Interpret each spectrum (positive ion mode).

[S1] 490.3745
81.0700: 7 = C6H9+; 93.0699: 5 = C7H9+; 95.0855: 7 = C7H11+;
104.1070: 58 = C5H14NO+; 107.0855: 7 = C8H11+; 109.1012: 7 = C8H13+;
119.0856: 6 = C9H11+; 132.1019: 11 = C6H14NO2+; 133.1013: 6 = C10H13+;
490.3716: 100 = C26H52NO7+ (precursor)
Result: Tentatively LDGCC 16:0, CCCCCCCCCCCCCCCC(=O)OCC(O)COC(OCC[N+](C)(C)C)C(=O)[O-] or a related isomer (C26H51NO7, [M+H]+). Estimated probability 0.67. RT 622 s.
Structure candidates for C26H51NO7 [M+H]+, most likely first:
LDGCC 16:0, CCCCCCCCCCCCCCCC(=O)OCC(O)COC(OCC[N+](C)(C)C)C(=O)[O-], p=0.67
other, p=0.33

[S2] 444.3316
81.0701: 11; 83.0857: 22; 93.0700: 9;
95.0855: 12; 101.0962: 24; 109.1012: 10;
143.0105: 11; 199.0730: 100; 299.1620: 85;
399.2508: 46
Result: Ion C24H46NO6+, likely [M+NH4]+ of C24H42O6; structure open. Some main peaks are unassigned, so the spectrum may be mixed. RT 627 s.

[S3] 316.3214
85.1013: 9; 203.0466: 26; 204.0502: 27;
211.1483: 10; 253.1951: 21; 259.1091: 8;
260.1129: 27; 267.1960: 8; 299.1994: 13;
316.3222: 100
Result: Best ion formula, uncertain: C19H42NO2+. Some main peaks are unassigned, so the spectrum may be mixed. RT 628 s.

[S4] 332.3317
81.0701: 2 = C6H9+; 91.0543: 41 = C7H7+; 135.1167: 2;
141.1273: 2; 171.1001: 6; 231.1200: 2;
240.2687: 25 = C16H34N+ loss of C7H8; 279.2320: 3; 296.2584: 2;
332.3314: 100 = C23H42N+ (precursor)
Result: Tentatively Benzyl-dimethyl-tetradecylammonium, CCCCCCCCCCCCCC[N+](C)(C)Cc1ccccc1 or a related isomer (C23H42N, [M]+). Class: Benzene and substituted derivatives. Estimated probability 0.62. RT 630 s.
Structure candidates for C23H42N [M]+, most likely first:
Benzyl-dimethyl-tetradecylammonium, CCCCCCCCCCCCCC[N+](C)(C)Cc1ccccc1, p=0.62
other, p=0.38

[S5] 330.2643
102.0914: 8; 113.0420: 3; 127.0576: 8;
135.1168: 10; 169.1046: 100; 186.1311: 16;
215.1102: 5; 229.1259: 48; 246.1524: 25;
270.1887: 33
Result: Best ion formula, uncertain: C18H36NO4+. Some main peaks are unassigned, so the spectrum may be mixed. RT 632 s.

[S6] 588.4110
82.0653: 13 = C5H8N+; 97.0649: 26 = C6H9O+; 104.1070: 11 = C5H14NO+;
144.1021: 10 = C7H14NO2+; 210.0859: 14; 236.1494: 32 = C10H22NO5+;
332.1711: 9 = C15H26NO7+; 350.1812: 13 = C15H28NO8+; 570.3191: 21;
588.4116: 100 = C31H58NO9+ (precursor)
Result: Best ion formula, uncertain: C31H58NO9+. Estimated probability 0.84. RT 635 s.

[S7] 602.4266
144.1020: 14 = C7H14NO2+; 162.1126: 4 = C7H16NO3+; 218.1389: 2;
236.1494: 58 = C10H22NO5+; 346.1863: 20 = C16H28NO7+; 364.1968: 24 = C16H30NO8+;
456.3685: 14 = C26H50NO5+ loss of C6H10O4; 474.3793: 26 = C26H52NO6+ loss of C6H8O3; 584.4160: 8 = C32H58NO8+ loss of H2O;
602.4265: 100 = C32H60NO9+ (precursor)
Result: Best ion formula, uncertain: C32H60NO9+. RT 637 s.

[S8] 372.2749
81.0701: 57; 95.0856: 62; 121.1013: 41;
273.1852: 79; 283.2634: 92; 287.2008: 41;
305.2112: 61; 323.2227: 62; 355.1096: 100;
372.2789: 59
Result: Low-mass fragments fit 121.1013 C9H13+, 95.0856 C7H11+, 81.0701 C6H9+. RT 637 s.

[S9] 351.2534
81.0701: 41 = C6H9+; 95.0857: 42 = C7H11+; 107.0856: 34 = C8H11+;
109.1013: 36 = C8H13+; 119.0855: 33 = C9H11+; 133.1011: 38 = C10H13+;
137.0962: 34 = C9H13O+; 147.1169: 25 = C11H15+; 228.2043: 31;
319.2265: 100 = C20H31O3+ loss of CH4O
Result: The ion is C21H35O4+. This scan alone may not settle the call. Estimated probability 0.97. RT 638 s.

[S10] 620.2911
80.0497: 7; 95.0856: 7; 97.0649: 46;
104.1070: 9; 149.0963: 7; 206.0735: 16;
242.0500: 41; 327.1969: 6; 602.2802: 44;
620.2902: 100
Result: Neutral losses: H2O to 602.2802. Low-mass fragments fit 149.0963 C10H13O+, 104.1070 C5H14NO+, 97.0649 C6H9O+, 95.0856 C7H11+, 80.0497 C5H6N+. RT 645 s.

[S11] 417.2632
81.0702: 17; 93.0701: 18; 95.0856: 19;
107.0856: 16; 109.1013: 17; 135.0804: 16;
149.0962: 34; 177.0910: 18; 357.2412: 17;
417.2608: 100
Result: Neutral losses: C2H4O2 to 357.2412. Low-mass fragments fit 149.0962 C10H13O+, 135.0804 C9H11O+, 109.1013 C8H13+, 107.0856 C8H11+, 95.0856 C7H11+, 93.0701 C7H9+, 81.0702 C6H9+. RT 646 s.

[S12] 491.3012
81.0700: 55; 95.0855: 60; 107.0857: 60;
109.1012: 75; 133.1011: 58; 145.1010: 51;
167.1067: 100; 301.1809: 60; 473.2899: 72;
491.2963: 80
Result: Formula candidates: C28H43O7+ (score 0.86, explains 95%); C29H39N4O3+ (score 0.08, explains 95%). Assuming C28H43O7+: fragment formulas: 473.2899 C28H41O6+, 167.1067 C10H15O2+, 145.1010 C11H13+, 133.1011 C10H13+, 109.1012 C8H13+, 107.0857 C8H11+, 95.0855 C7H11+, 81.0700 C6H9+. Neutral losses: H2O to 473.2899. RT 647 s.

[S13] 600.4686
85.1013: 16 = C6H13+; 87.0441: 7 = C4H7O2+; 89.0598: 100 = C4H9O2+;
97.1012: 7 = C7H13+; 117.0911: 9 = C6H13O2+; 133.0860: 61 = C6H13O3+;
177.1122: 21 = C8H17O4+; 257.2476: 9 = C16H33O2+; 583.4403: 8 = C30H63O10+ loss of NH3;
600.4609: 24
Result: Tentatively CCCCCCCCCCOCC(C)OCC(C)OCCOCCOCCOCCOCCOCCOCCO or a related isomer (C30H62O10, [M+NH4]+). Class: Organooxygen compounds. Estimated probability 0.52. RT 652 s.
Structure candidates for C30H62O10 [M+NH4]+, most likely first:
CCCCCCCCCCOCC(C)OCC(C)OCCOCCOCCOCCOCCOCCOCCO, p=0.37
Polidocanol, CCCCCCCCCCCCOCCOCCOCCOCCOCCOCCOCCOCCOCCO, p=0.03
other, p=0.60

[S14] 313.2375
81.0701: 10 = C6H9+; 83.0857: 45 = C6H11+; 95.0856: 12 = C7H11+;
111.0805: 22 = C7H11O+; 121.1016: 12 = C9H13+ loss of C9H20O4; 123.1169: 14 = C9H15+ loss of C9H18O4;
129.0910: 100 = C7H13O2+ loss of C11H20O2; 133.1011: 10 = C10H13+ loss of C8H20O4; 157.0859: 10 = C8H13O3+ loss of C10H20O;
281.2120: 39 = C17H29O3+ loss of CH4O
Result: Ion C18H33O4+, likely [M+H]+ of C18H32O4; structure open. Estimated probability 0.84. RT 655 s.

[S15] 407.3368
81.0702: 77 = C6H9+; 89.0598: 100; 93.0701: 45 = C7H9+;
95.0855: 82 = C7H11+; 107.0857: 72 = C8H11+; 109.1014: 80 = C8H13+;
133.0862: 48; 133.1010: 54 = C10H13+; 251.0469: 76;
252.0503: 77
Result: Tentatively Laureth-5, CCCCCCCCCCCCOCCOCCOCCOCCOCCO or a related isomer (C22H46O6, [M+H]+). Class: Organooxygen compounds. This scan alone may not settle the call. Estimated probability 0.69. RT 656 s.
Structure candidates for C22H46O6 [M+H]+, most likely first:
Laureth-5, CCCCCCCCCCCCOCCOCCOCCOCCOCCO, p=0.69
CCCCCCCCC(C)CCOCCOCCOCCOCCOCCO, p=0.03
other, p=0.28

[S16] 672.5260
81.0700: 15 = C6H9+; 89.0598: 13 = C4H9O2+; 95.0492: 12 = C6H7O+;
95.0856: 15 = C7H11+; 101.0962: 12 = C6H13O+; 109.1011: 13 = C8H13+;
115.1118: 64 = C7H15O+; 117.0909: 52 = C6H13O2+; 121.1013: 12 = C9H13+;
173.1537: 100 = C10H21O2+
Result: Ion C34H74NO11+, likely [M+NH4]+ of C34H70O11; structure open. Class: Organooxygen compounds. Estimated probability 0.89. RT 658 s.
Structure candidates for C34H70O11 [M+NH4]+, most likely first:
CCCCOC(C)COC(C)COC(C)COC(C)COC(C)COC(C)COC(C)COC(C)COC(C)COC(C)CO, p=0.15
CCCCOCC(C)OCC(C)OCC(C)OCC(C)OCC(C)OCC(C)OCC(C)OCC(C)OCC(C)OCC(C)O (in silico), p=0.12
other, p=0.73

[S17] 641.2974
449.2322: 15; 493.2633: 15; 521.2557: 12 = C32H33N4O3+ loss of C4H8O4;
522.2629: 34 = C34H36NO4+ loss of C2H5N3O3; 523.2710: 16 = C32H35N4O3+ loss of C4H6O4; 549.2497: 19 = C33H33N4O4+ loss of C3H8O3;
553.2824: 8; 581.2760: 33 = C34H37N4O5+ loss of C2H4O2; 609.2707: 49 = C35H37N4O6+ loss of CH4O;
641.2969: 100 = C36H41N4O7+ (precursor)
Result: Ion C36H41N4O7+, likely [M+H]+ of C36H40N4O7; structure open. Estimated probability 0.74. RT 659 s.
Structure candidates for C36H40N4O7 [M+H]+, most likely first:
CCC1c2cc3[nH]c4c(c3C)C(=O)C(O)(C(=O)OC)c4c3nc(cc4[nH]c(cc(n2)C1C)c(C(C)=O)c4C)C(C)C3CCC(=O)OC, p=0.06
CCc1c(C)c2cc3[nH]c(cc4nc(c(C(=O)C(=O)OC)c5nc(cc1[nH]2)C(C)=C5C(=O)OC)C(CCC(=O)O)C4C)c(C)c3CC (in silico), p=0.04
other, p=0.90

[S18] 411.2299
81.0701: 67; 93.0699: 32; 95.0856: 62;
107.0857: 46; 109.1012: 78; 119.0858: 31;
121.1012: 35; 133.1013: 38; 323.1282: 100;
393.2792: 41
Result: Low-mass fragments fit 133.1013 C10H13+, 121.1012 C9H13+, 119.0858 C9H11+, 109.1012 C8H13+, 107.0857 C8H11+, 95.0856 C7H11+, 93.0699 C7H9+, 81.0701 C6H9+. RT 660 s.

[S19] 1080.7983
81.0701: 6 = C6H9+; 87.0441: 9 = C4H7O2+; 97.0648: 7 = C6H9O+;
99.0805: 14 = C6H11O+; 101.0963: 6 = C6H13O+; 115.0753: 21 = C6H11O2+;
117.0910: 100 = C6H13O2+; 157.1226: 6 = C9H17O2+; 175.1327: 44 = C9H19O3+;
233.1741: 8 = C12H25O4+
Result: Tentatively CC(O)COC(C)COC(C)COC(C)COC(C)COC(C)COC(C)COC(C)COC(C)COC(C)COC(C)COC(C)COC(C)COC(C)COC(C)COC(C)COC(C)COC(C)CO (C54H110O19, [M+NH4]+). Class: Organooxygen compounds. Estimated probability 0.63. RT 662 s.
Structure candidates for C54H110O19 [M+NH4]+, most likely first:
CC(O)COC(C)COC(C)COC(C)COC(C)COC(C)COC(C)COC(C)COC(C)COC(C)COC(C)COC(C)COC(C)COC(C)COC(C)COC(C)COC(C)COC(C)CO, p=0.63
other, p=0.37

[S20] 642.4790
81.0702: 11 = C6H9+; 89.0597: 11 = C4H9O2+; 93.0700: 12 = C7H9+;
95.0856: 17 = C7H11+; 109.1014: 11 = C8H13+; 115.1115: 12 = C7H15O+;
121.1010: 12 = C9H13+; 133.0859: 13 = C6H13O3+; 173.1534: 13 = C10H21O2+;
255.2319: 100 = C16H31O2+
Result: Tentatively CCCCCCCCCCCCCC(=O)OCCOCCOCCOCCOCCOCCOCCOCCOCCO or a related isomer (C32H64O11, [M+NH4]+). Class: Fatty Acyls. This scan alone may not settle the call. Estimated probability 0.67. RT 663 s.
Structure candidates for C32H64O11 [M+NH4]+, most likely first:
CCCCCCCCCCCCCC(=O)OCCOCCOCCOCCOCCOCCOCCOCCOCCO, p=0.67
other, p=0.33

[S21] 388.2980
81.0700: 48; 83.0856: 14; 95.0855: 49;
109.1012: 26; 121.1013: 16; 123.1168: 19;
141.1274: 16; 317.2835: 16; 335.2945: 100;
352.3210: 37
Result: Neutral losses: HCl to 352.3210. Low-mass fragments fit 141.1274 C9H17O+, 123.1168 C9H15+, 121.1013 C9H13+, 109.1012 C8H13+, 95.0855 C7H11+, 83.0856 C6H11+, 81.0700 C6H9+. RT 665 s.

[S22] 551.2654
107.0855: 6 = C8H11+; 121.0647: 12 = C8H9O+; 149.0595: 13 = C9H9O2+;
163.0752: 8 = C10H11O2+; 181.0856: 31 = C10H13O3+; 219.1377: 14 = C14H19O2+;
237.1487: 91 = C14H21O3+; 495.2692: 6; 533.2553: 23 = C33H33N4O3+ loss of H2O;
551.2639: 100 = C33H35N4O4+ (precursor)
Result: Ion C33H35N4O4+, likely [M+H]+ of C33H34N4O4; structure open. Class: Tetrapyrroles and derivatives. This scan alone may not settle the call. Estimated probability 0.75. RT 668 s.

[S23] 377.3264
81.0699: 12 = C6H9+; 83.0858: 9 = C6H11+; 85.1013: 19 = C6H13+;
89.0598: 100; 95.0855: 12 = C7H11+; 97.1012: 9 = C7H13+;
133.0859: 38; 151.0961: 9 = C6H15O4+; 195.1230: 39 = C8H19O5+ loss of C13H26;
359.2947: 10
Result: Tentatively 2-[2-[2-(2-tridecoxyethoxy)ethoxy]ethoxy]ethanol, CCCCCCCCCCCCCOCCOCCOCCOCCO or a related isomer (C21H44O5, [M+H]+). Class: Organooxygen compounds. Estimated probability 0.61. RT 670 s.
Structure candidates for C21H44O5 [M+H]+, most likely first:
2-[2-[2-(2-tridecoxyethoxy)ethoxy]ethoxy]ethanol, CCCCCCCCCCCCCOCCOCCOCCOCCO, p=0.61
other, p=0.39

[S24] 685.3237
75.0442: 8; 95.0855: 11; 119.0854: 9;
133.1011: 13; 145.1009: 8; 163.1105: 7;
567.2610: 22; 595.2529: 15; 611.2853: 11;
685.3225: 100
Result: Low-mass fragments fit 145.1009 C11H13+, 133.1011 C10H13+, 119.0854 C9H11+, 95.0855 C7H11+, 75.0442 C3H7O2+. RT 681 s.

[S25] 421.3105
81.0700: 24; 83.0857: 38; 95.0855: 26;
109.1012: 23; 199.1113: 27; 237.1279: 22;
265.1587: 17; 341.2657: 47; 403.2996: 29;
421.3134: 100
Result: Neutral losses: H2O to 403.2996. Low-mass fragments fit 109.1012 C8H13+, 95.0855 C7H11+, 83.0857 C6H11+, 81.0700 C6H9+. RT 682 s.

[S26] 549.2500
448.2254: 6 = C29H28N4O+•; 462.2437: 2 = C32H32NO2+ loss of CHN3O2; 477.2652: 36 = C31H33N4O+ loss of C2O3;
493.2203: 3; 503.2441: 15 = C32H31N4O2+ loss of CH2O2; 504.2527: 4;
505.2600: 20 = C32H33N4O2+ loss of CO2; 521.2540: 4 = C32H33N4O3+ loss of CO; 531.2393: 4 = C33H31N4O3+ loss of H2O;
549.2498: 100 = C33H33N4O4+ (precursor)
Result: Tentatively C=Cc1c(C)c2cc3nc4c5c6nc(cc7[nH]c(cc1[nH]2)c(C)c7CC)C(C)=C6C(=O)OC5(O)C(=O)CCC4C3C or a related isomer (C33H32N4O4, [M+H]+). Class: Tetrapyrroles and derivatives. Estimated probability 0.51. RT 687 s.
Structure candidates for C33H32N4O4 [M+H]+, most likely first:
C=Cc1c(C)c2cc3nc4c5c6nc(cc7[nH]c(cc1[nH]2)c(C)c7CC)C(C)=C6C(=O)OC5(O)C(=O)CCC4C3C, p=0.35
C=CC1=C(C)c2cc3[nH]c(c4c5[nH]c(cc6nc(cc1n2)C(C)=C6CC)c(C)c5C(=O)OC4=O)C(CCC=O)C3C (in silico), p=0.04
other, p=0.61

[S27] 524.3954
107.0856: 54 = C8H11+; 109.1012: 42 = C8H13+; 125.0961: 61 = C8H13O+;
147.1168: 39 = C11H15+; 163.1118: 41 = C11H15O+; 165.1274: 60 = C11H17O+;
301.2163: 39; 319.2269: 50 = C20H31O3+; 471.3470: 69 = C30H47O4+ loss of 2 H2O + NH3;
489.3575: 100 = C30H49O5+ loss of H2O + NH3
Result: Ion C30H54NO6+, likely [M+NH4]+ of C30H50O6; structure open. Estimated probability 0.82. RT 689 s.
Structure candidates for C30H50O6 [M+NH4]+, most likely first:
C=C(C)C1CCC(C)(C2CCC3(C)OC(C4(C)CCC(C5(C)CCC(C(C)(C)O)O5)O4)CCC3O2)O1, p=0.05
C=C(C)C1CCC(C)(C2CCC3(C)OC(C(C)=CCC4OC(C(C)(C)O)CCC4(C)O)CCC3O2)O1, p=0.05
C=C(CCC(=O)C1(C)CCC(C(C)(C)O)O1)C1CCC2OC(C3(C)CCC(C(C)C)O3)CCC2(C)O1 (in silico), p=0.03
other, p=0.87

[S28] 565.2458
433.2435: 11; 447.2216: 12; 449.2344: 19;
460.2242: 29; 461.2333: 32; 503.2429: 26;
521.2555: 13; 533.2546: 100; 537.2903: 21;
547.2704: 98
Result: Neutral losses: CO2 to 521.2555. RT 694 s.

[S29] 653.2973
157.0860: 25 = C8H13O3+; 479.2444: 32 = C30H31N4O2+ loss of C7H10O5; 507.2763: 19 = C32H35N4O2+ loss of C5H6O5;
551.2645: 33 = C33H35N4O4+ loss of C4H6O3; 561.2469: 11 = C31H35N3O7+•; 565.2806: 23 = C34H37N4O4+ loss of C3H4O3;
566.2887: 100; 593.2744: 18 = C35H37N4O5+ loss of C2H4O2; 621.2704: 12 = C36H37N4O6+ loss of CH4O;
653.2971: 73 = C37H41N4O7+ (precursor)
Result: Ion C37H41N4O7+, likely [M+H]+ of C37H40N4O7; structure open. Class: Tetrapyrroles and derivatives. Estimated probability 0.86. RT 703 s.

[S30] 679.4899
84.0809: 45 = C5H10N+; 109.1012: 41 = C8H13+; 137.1324: 36 = C10H17+;
153.0910: 17 = C9H13O2+; 175.1480: 18 = C13H19+; 249.1849: 54 = C16H25O2+;
267.1956: 100 = C16H27O3+; 395.2906: 24 = C22H39N2O4+; 413.3015: 77 = C22H41N2O5+;
679.4937: 37 = C38H67N2O8+ (precursor)
Result: Best ion formula, uncertain: C38H67N2O8+. Estimated probability 0.60. RT 706 s.

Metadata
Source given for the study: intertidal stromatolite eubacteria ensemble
Mass spectrometer: Q Exactive
Extract: methanol (100%)
Material: pool water (dissolved organic matter)
Site: S9
Method: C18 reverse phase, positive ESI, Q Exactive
Setting: marine water
Title: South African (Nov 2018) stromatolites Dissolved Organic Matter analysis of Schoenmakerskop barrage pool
